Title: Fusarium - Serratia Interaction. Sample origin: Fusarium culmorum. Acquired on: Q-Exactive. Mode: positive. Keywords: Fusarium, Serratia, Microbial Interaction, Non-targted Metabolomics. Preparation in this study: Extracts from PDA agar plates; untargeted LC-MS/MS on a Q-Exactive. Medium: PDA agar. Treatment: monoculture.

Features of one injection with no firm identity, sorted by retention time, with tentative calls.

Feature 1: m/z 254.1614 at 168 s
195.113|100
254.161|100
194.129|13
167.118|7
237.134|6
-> [M+H]+ of C11H19N5O2; a weak lead is Verpacamide A, NC(N)=NCCCC1NC(=O)C2CCCN2C1=O or something close to it. Class: Carboxylic acids and derivatives.
Chance of each structure for C11H19N5O2 [M+H]+: Verpacamide A, NC(N)=NCCCC1NC(=O)C2CCCN2C1=O: 60% | something else: 40%
Assigned peaks: 167.118 C9H15N2O+ (loss of C2H5N3O) | 194.129 C10H16N3O+ (loss of CH4N2O) | 195.113 C10H15N2O2+ (loss of CH5N3) | 237.134 C11H17N4O2+ (loss of NH3) | 254.161 C11H20N5O2+ (precursor)

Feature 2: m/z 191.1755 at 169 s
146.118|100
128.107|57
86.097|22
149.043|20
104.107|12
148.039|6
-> C9H23N2O2+; most likely C9H19NO2 as [M+NH4]+. No structure assigned.
Chance of each structure for C9H19NO2 [M+NH4]+: N-(5-hydroxypentyl)butanamide, CCCC(=O)NCCCCCO: 43% | something else: 57%
Assigned peaks: 86.097 C5H12N+ (loss of C4H11NO2) | 104.107 C5H14NO+ (loss of C4H9NO) | 128.107 C7H14NO+ (loss of C2H9NO) | 146.118 C7H16NO2+ (loss of C2H7N)

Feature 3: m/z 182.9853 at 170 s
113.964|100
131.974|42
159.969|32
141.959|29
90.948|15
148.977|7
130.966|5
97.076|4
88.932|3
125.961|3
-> Reads as inorganic or metal-containing ion.

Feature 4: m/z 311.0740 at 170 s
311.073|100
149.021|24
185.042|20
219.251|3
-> C12H16NaO8+; most likely C12H16O8 as [M+Na]+. No structure assigned.
Chance of each structure for C12H16O8 [M+Na]+: Glucosylisomaltol, CC(=O)c1occc1OC1OC(CO)C(O)C(O)C1O: 30% | CC(=O)c1cc(OC2OC(CO)C(O)C(O)C2O)co1: 17% | Cc1occc(=O)c1OC1OC(CO)C(O)C(O)C1O: 14% | something else: 39%
Assigned peaks: 149.021 C6H6NaO3+ (loss of C6H10O5) | 185.042 C6H10NaO5+ (loss of C6H6O3) | 311.073 C12H16NaO8+ (precursor)

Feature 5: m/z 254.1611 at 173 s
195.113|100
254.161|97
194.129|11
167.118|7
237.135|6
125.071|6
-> [M+H]+ of C11H19N5O2; a weak lead is Verpacamide A, NC(N)=NCCCC1NC(=O)C2CCCN2C1=O or something close to it. Class: Carboxylic acids and derivatives.
Chance of each structure for C11H19N5O2 [M+H]+: Verpacamide A, NC(N)=NCCCC1NC(=O)C2CCCN2C1=O: 60% | something else: 40%
Assigned peaks: 125.071 C6H9N2O+ (loss of C5H11N3O) | 167.118 C9H15N2O+ (loss of C2H5N3O) | 194.129 C10H16N3O+ (loss of CH4N2O) | 195.113 C10H15N2O2+ (loss of CH5N3) | 237.135 C11H17N4O2+ (loss of NH3) | 254.161 C11H20N5O2+ (precursor)

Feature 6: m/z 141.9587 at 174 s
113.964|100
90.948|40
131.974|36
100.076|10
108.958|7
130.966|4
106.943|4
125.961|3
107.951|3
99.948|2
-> Reads as inorganic or metal-containing ion.

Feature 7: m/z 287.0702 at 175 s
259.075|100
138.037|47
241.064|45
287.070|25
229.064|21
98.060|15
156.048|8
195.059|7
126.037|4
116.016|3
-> C11H15N2O5S+; most likely C11H14N2O5S as [M+H]+. No structure assigned.
Assigned peaks: 98.060 C5H8NO+ (loss of C6H7NO4S) | 138.037 C7H8NS+ (loss of C4H7NO5) | 156.048 C7H10NOS+ (loss of C4H5NO4) | 195.059 C9H11N2OS+ (loss of C2H4O4) | 229.064 C9H13N2O3S+ (loss of C2H2O2) | 241.064 C10H13N2O3S+ (loss of CH2O2) | 259.075 C10H15N2O4S+ (loss of CO) | 287.070 C11H15N2O5S+ (precursor)

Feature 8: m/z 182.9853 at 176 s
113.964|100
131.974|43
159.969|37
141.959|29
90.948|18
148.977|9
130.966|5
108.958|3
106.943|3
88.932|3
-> Reads as inorganic or metal-containing ion.

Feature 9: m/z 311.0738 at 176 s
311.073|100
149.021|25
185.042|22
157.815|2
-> C12H16NaO8+; most likely C12H16O8 as [M+Na]+. No structure assigned.
Chance of each structure for C12H16O8 [M+Na]+: Glucosylisomaltol, CC(=O)c1occc1OC1OC(CO)C(O)C(O)C1O: 30% | Cc1occc(=O)c1OC1OC(CO)C(O)C(O)C1O: 18% | CC(=O)c1cc(OC2OC(CO)C(O)C(O)C2O)co1: 13% | something else: 39%
Assigned peaks: 149.021 C6H6NaO3+ (loss of C6H10O5) | 185.042 C6H10NaO5+ (loss of C6H6O3) | 311.073 C12H16NaO8+ (precursor)

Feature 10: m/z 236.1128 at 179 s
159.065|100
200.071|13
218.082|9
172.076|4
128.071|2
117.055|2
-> Likely triacetin, CC(=O)OCC(COC(C)=O)OC(C)=O or a close isomer (C9H14O6, [M+NH4]+).
Chance of each structure for C9H14O6 [M+NH4]+: triacetin, CC(=O)OCC(COC(C)=O)OC(C)=O: 45% | something else: 55%
Assigned peaks: 159.065 C7H11O4+ (loss of C2H7NO2)

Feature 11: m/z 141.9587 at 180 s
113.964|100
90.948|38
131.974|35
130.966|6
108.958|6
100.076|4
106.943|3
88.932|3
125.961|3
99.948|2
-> Reads as inorganic or metal-containing ion.

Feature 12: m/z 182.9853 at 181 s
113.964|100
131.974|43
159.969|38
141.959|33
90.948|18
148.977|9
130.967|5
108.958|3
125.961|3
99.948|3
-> Reads as inorganic or metal-containing ion.

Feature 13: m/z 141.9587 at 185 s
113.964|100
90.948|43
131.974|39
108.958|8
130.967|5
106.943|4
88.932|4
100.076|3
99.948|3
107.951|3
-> Reads as inorganic or metal-containing ion.

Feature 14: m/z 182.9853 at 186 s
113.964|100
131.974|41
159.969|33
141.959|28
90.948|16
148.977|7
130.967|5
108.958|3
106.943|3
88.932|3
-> Reads as inorganic or metal-containing ion.

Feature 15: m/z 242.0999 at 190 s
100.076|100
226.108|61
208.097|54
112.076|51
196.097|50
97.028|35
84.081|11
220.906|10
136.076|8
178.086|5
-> [M+Na]+ of C9H17NO5, probably pantothenic acid, CC(C)(CO)C(O)C(=O)NCCC(=O)O. This ion alone may not settle the call.
Assigned peaks: 84.081 C5H10N+ (loss of C4H7NaO5) | 97.028 C5H5O2+ (loss of C4H12NNaO3) | 100.076 C5H10NO+ (loss of C4H7NaO4) | 112.076 C6H10NO+ (loss of C3H7NaO4) | 136.076 C8H10NO+ (loss of CH7NaO4)
